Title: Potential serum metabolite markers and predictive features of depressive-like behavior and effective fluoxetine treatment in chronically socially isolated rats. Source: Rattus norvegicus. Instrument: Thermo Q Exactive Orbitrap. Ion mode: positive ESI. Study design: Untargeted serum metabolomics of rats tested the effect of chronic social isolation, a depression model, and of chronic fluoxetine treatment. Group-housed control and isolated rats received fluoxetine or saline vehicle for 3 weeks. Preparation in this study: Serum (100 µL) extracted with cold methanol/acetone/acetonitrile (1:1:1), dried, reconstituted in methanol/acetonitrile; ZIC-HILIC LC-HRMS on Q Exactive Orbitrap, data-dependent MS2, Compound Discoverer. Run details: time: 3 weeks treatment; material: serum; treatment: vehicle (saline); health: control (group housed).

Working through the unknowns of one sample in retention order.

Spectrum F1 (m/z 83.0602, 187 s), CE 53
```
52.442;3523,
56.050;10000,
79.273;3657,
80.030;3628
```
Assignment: Precursor loses HCN to 56.050. The ion is C4H7N2+. This scan alone may not settle the call. Much of the strong signal is not assigned to this ion.

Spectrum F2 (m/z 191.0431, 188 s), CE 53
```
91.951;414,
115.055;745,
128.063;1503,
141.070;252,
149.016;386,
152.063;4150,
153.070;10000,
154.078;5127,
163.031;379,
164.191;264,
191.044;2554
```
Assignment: The ion is C12H10Cl+. The selected precursor is its M+2 isotope peak. Confidence 0.92.

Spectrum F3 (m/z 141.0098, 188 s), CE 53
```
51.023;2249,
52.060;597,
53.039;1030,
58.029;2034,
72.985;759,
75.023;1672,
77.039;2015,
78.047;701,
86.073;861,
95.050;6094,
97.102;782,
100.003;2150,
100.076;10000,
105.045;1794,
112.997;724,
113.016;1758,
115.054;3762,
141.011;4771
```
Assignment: Precursor loses CO to 113.016. Tentative composition C7H6ClO+. This spectrum alone may not be enough to confirm it. Much of the strong signal is not assigned to this ion.

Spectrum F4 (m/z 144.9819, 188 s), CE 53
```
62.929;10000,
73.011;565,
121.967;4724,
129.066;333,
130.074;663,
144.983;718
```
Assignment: Likely inorganic or metal-containing ion. Confidence 0.65.

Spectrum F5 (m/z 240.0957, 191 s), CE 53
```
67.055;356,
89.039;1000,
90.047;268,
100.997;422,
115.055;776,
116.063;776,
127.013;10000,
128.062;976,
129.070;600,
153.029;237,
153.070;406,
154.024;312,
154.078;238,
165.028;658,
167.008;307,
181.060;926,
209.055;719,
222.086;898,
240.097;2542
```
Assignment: The ion is C13H17ClNO+. The selected precursor is its M+2 isotope peak.

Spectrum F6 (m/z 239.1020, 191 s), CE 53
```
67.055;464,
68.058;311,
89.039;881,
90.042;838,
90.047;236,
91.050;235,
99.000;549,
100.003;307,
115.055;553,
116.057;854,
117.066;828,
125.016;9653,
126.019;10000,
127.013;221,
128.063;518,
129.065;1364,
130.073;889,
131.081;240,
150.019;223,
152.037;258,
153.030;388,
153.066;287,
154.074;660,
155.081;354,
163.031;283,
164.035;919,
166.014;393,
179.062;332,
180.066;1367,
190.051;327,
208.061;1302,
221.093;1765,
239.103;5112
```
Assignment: Precursor loses H2O to 221.093, CH5N to 208.061. Tentative composition C11H15N2O4+. This scan alone may not settle the call. Confidence 0.81.

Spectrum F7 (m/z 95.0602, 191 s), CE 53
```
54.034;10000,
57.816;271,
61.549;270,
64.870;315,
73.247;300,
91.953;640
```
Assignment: The ion is C5H7N2+. Confidence 1.00.

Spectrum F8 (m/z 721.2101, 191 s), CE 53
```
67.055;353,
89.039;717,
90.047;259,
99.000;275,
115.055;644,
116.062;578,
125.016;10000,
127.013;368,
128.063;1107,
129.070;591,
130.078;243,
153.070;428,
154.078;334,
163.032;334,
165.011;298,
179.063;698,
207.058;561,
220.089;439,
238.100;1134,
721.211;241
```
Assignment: Formula candidates: C31H42ClO17+ (score 0.08, explains 92%).

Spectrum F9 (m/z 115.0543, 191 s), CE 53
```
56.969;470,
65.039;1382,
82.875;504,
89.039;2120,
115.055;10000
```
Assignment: Tentative composition C9H7+. Confidence 0.68. The spectrum may be mixed.
Structure candidates for C9H6 [M+H]+, most likely first: 0.13 tricyclo[4.3.0.02,5]nona-1(6),2(5),3,7-tetraene, C1=Cc2c(c3ccc2=3)C1 | 0.04 tricyclo[3.2.1.12,4]nona-1(8),2,4(9),5-tetraene, C1=c2cc(c3cc2c3)C1 | 0.83 other

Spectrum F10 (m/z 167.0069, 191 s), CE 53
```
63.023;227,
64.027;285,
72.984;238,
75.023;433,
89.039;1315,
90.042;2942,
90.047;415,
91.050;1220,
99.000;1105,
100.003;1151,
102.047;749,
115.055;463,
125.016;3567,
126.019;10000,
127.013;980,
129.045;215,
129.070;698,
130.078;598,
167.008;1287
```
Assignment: No annotation. The spectrum may be mixed.

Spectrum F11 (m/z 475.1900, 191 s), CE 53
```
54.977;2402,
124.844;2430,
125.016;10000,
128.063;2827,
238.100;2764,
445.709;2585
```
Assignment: [2M+H]+ of C13H16ClNO; best candidate, uncertain: Ketamine, CNC1(c2ccccc2Cl)CCCCC1=O. Another ion of the same compound would help confirm this. Confidence 0.64.

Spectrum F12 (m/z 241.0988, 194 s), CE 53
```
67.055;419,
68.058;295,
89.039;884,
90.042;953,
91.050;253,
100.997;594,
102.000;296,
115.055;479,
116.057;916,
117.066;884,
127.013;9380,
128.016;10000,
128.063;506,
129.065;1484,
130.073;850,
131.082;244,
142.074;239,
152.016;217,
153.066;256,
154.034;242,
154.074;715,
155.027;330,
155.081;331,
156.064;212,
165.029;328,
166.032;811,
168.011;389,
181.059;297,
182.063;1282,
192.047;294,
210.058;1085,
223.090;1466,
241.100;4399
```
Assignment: Precursor loses H2O to 223.090, CH5N to 210.058. Tentative composition C11H15N2O4+. The selected precursor is its M+2 isotope peak.

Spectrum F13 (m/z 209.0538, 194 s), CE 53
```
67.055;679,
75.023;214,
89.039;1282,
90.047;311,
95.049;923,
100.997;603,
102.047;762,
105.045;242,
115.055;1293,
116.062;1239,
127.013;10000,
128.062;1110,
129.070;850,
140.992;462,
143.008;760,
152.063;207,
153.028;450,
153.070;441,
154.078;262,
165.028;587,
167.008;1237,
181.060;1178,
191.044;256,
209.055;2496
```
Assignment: Precursor loses CO to 181.060, C3H6 to 167.008. The ion is C12H12ClO+. The selected precursor is its M+2 isotope peak.

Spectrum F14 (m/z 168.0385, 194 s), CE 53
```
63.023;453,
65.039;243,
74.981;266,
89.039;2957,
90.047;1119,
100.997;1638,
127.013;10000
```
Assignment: The ion is C9H9ClN+. The selected precursor is its M+2 isotope peak.

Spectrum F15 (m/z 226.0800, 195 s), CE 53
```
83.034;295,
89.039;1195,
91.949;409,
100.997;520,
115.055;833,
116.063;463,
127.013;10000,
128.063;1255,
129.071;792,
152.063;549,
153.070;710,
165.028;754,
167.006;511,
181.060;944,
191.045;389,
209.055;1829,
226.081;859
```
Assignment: Precursor loses NH3 to 209.055. Tentative composition C12H15ClNO+. The selected precursor is its M+2 isotope peak.

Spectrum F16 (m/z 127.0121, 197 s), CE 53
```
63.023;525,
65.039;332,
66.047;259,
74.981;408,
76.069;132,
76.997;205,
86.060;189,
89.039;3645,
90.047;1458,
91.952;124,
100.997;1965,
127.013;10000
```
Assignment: The ion is C7H6Cl+. The selected precursor is its M+2 isotope peak. Confidence 0.96.
